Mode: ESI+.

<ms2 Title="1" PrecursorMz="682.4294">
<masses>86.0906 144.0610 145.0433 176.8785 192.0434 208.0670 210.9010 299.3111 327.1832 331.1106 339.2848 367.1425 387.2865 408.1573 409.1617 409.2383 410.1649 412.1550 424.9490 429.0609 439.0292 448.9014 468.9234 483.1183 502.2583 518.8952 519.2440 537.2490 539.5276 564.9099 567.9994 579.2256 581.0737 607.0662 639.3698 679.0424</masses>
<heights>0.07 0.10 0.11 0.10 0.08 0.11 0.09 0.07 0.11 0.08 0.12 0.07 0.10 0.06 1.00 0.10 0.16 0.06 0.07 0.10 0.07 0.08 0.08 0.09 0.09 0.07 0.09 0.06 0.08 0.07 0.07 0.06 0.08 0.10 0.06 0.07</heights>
<annotation>"" "" "" "" "" "" "" "" "" "C25H15O+" "" "" "C25H39O3+" "" "C24H25O6+" "C26H33O4+" "" "" "" "" "" "" "" "" "" "" "" "" "" "" "" "" "" "" "" ""</annotation>
</ms2>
Tentative composition C40H60NO8+. (p = 0.54). RT 5.6 min.

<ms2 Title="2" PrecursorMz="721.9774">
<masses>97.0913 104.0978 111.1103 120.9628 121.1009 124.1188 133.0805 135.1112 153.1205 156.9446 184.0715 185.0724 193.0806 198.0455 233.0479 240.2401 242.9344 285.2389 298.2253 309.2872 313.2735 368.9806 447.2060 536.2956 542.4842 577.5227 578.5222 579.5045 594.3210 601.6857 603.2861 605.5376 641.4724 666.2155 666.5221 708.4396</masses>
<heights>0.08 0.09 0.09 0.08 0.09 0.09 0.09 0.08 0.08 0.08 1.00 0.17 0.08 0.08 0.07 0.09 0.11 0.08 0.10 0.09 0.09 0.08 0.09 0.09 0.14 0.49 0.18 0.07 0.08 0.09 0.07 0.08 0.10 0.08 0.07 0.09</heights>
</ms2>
Not annotated. RT 7.5 min.

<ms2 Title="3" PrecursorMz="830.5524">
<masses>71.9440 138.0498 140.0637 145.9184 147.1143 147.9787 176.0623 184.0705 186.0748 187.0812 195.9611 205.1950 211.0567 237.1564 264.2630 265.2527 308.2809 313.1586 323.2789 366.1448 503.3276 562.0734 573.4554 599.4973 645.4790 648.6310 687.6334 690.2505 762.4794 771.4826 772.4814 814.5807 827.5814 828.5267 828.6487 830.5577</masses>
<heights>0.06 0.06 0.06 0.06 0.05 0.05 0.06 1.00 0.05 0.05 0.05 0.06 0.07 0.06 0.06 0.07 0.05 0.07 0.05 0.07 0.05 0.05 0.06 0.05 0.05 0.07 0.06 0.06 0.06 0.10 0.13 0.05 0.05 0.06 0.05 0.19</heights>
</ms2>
Tentative composition C44H81NO11P+. RT 7.9 min.

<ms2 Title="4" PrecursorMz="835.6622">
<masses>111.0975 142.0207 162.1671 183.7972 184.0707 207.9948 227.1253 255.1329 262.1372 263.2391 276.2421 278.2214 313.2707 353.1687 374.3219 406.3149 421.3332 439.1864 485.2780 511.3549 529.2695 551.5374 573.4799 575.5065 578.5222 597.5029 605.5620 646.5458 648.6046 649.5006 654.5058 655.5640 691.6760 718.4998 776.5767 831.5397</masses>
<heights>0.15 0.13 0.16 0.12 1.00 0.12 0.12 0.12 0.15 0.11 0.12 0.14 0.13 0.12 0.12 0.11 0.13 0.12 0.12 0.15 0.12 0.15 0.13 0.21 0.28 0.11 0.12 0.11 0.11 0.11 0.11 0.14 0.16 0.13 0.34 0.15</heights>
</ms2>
Tentative composition C47H93N2NaO6P+. This ion alone may not settle the call. RT 8.2 min.

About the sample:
Organism listed for the study: Homo sapiens
Mass spectrometer: maXis
Preparation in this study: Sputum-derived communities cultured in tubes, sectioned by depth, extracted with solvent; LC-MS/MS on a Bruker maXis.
Run details: treatment: tobramycin; material: sputum culture section
Data set: 3D WinCF Tubes
Repository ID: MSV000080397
